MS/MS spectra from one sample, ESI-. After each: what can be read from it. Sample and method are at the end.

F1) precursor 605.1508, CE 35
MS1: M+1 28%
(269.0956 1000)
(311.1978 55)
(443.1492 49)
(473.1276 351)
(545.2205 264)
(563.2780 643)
Best ion formula, uncertain: C28H29O15-. A better scan would help confirm this. RT 5009 s.

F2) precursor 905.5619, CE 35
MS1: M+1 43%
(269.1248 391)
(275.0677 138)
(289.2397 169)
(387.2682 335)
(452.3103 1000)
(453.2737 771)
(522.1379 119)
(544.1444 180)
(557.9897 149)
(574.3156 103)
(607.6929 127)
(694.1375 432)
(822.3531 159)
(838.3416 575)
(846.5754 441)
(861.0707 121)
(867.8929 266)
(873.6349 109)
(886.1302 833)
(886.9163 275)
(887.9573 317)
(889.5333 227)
Best ion formula, uncertain: C42H87N2O14P2-. Another ion of the same compound would help confirm this. RT 5010 s.

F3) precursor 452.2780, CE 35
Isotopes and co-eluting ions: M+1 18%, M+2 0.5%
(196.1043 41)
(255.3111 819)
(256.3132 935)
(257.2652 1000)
Ion formula C21H43NO7P-; adduct and structure open. A better scan would help confirm this. Much of the strong signal is not assigned to this ion. RT 5010 s.

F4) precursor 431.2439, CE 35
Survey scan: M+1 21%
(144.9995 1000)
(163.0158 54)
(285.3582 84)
Ion formula C25H35O6-; adduct and structure open. A better scan would help confirm this. Much of the strong signal is not assigned to this ion. RT 5011 s.

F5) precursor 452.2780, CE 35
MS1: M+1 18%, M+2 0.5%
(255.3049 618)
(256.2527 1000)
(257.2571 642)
Ion formula C21H43NO7P-; adduct and structure open. A better scan would help confirm this. RT 5012 s.

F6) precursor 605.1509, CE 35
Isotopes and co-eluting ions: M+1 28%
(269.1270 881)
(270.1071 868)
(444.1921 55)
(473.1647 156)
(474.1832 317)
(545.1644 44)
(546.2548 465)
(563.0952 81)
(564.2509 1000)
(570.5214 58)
Best ion formula, uncertain: C28H29O15-. A better scan would help confirm this. Much of the strong signal is not assigned to this ion. RT 5012 s.

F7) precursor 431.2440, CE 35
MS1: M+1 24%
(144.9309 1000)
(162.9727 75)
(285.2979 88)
Ion formula C25H35O6-; adduct and structure open. A better scan would help confirm this. Much of the strong signal is not assigned to this ion. RT 5014 s.

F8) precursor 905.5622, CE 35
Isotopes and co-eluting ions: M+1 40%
(340.9580 80) = C7H7N2O10P2-
(431.2209 505)
(452.2266 1000)
(453.2689 644)
(566.3058 80)
(606.7668 73)
(673.4798 225)
(819.7292 151)
(886.0379 487)
(887.0525 459)
(888.4673 224)
A weak lead: LPE 16:0, C21H44NO7P, [2M-H]-. Another ion of the same compound would help confirm this. RT 5014 s.

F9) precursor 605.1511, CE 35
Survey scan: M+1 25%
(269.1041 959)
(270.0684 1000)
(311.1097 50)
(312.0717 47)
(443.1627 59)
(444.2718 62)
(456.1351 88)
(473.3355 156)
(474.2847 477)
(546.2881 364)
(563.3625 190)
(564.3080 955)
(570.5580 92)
Best ion formula, uncertain: C28H29O15-. A better scan would help confirm this. Much of the strong signal is not assigned to this ion. RT 5015 s.

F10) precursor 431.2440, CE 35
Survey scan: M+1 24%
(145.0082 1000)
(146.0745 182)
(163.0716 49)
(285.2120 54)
Ion formula C25H35O6-; adduct and structure open. A better scan would help confirm this. Much of the strong signal is not assigned to this ion. RT 5015 s.

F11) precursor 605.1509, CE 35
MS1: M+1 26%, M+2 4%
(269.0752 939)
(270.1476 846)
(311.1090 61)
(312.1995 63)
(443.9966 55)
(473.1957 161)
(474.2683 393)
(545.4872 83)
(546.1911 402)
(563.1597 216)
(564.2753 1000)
Best ion formula, uncertain: C28H29O15-. A better scan would help confirm this. Much of the strong signal is not assigned to this ion. RT 5017 s.

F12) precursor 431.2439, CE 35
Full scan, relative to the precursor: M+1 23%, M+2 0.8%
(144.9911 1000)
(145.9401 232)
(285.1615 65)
Ion formula C25H35O6-; adduct and structure open. A better scan would help confirm this. Much of the strong signal is not assigned to this ion. RT 5018 s.

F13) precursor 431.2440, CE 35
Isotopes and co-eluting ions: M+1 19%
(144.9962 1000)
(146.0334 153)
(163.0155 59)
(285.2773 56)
Ion formula C25H35O6-; adduct and structure open. A better scan would help confirm this. Much of the strong signal is not assigned to this ion. RT 5020 s.

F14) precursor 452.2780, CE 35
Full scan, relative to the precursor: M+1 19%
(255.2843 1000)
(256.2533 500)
Best ion formula, uncertain: C21H43NO7P-. A better scan would help confirm this. RT 5022 s.

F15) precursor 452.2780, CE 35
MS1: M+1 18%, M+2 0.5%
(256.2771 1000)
Best ion formula, uncertain: C21H43NO7P-. RT 5028 s.

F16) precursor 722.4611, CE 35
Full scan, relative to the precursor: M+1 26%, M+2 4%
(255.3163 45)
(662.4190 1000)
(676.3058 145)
Tentative formulas, best first: C36H69NO11P- 0.36. RT 5034 s.

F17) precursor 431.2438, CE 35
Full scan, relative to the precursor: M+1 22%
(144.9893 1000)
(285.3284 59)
Ion formula C25H35O6-; adduct and structure open. A better scan would help confirm this. Much of the strong signal is not assigned to this ion. RT 5036 s.

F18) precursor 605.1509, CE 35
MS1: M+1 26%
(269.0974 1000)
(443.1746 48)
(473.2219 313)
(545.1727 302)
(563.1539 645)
Ion formula C28H29O15-; adduct and structure open. A better scan would help confirm this. Much of the strong signal is not assigned to this ion. RT 5037 s.

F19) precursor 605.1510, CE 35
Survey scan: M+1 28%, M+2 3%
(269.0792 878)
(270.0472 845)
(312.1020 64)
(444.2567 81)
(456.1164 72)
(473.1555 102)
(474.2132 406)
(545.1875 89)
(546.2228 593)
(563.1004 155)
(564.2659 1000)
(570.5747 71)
Ion formula C28H29O15-; adduct and structure open. A better scan would help confirm this. Much of the strong signal is not assigned to this ion. RT 5040 s.

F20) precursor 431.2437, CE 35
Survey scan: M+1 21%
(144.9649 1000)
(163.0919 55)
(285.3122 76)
Ion formula C25H35O6-; adduct and structure open. A better scan would help confirm this. Much of the strong signal is not assigned to this ion. RT 5042 s.

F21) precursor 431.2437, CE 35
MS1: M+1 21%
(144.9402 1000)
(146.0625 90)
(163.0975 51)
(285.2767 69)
Ion formula C25H35O6-; adduct and structure open. A better scan would help confirm this. Much of the strong signal is not assigned to this ion. RT 5042 s.

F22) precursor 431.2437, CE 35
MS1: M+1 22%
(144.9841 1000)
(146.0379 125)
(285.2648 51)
Ion formula C25H35O6-; adduct and structure open. A better scan would help confirm this. Much of the strong signal is not assigned to this ion. RT 5045 s.

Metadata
Listed for the study as a whole: Petroselinum crispum, blank sample
Mass spectrometer: LTQ-FT (Thermo Fisher Scientific)
Run details: cultivar: Paramount; organism: Petroselinum crispum; tissue: shoot; treatment: greenhouse grown, 34S labeled
Study: LC-MS analysis of parsley
